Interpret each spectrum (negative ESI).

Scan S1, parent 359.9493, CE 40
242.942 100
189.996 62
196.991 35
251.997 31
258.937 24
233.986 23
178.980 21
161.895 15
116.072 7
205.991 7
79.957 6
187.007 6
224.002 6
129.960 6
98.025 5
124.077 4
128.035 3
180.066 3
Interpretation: Reads as inorganic or metal-containing ion. This scan alone may not settle the call.

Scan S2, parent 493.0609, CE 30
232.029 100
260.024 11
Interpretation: Candidate ion formulas, none certain: C17H21N2O11S2- (100% of fragment height). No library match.

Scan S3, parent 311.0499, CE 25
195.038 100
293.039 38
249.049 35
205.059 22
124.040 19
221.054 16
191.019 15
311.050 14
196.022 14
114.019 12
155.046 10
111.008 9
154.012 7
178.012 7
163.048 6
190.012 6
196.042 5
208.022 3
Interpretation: Losses from the precursor: H2O to 293.039. By mass alone: 114.019 C4H4NO3-. Candidate ion formulas, none certain: C13H9F2N2O5- (95% of fragment height). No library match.

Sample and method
Study organism: Homo sapiens
Study: Recurrent unidentified spectra of human urine (consensus spectra)
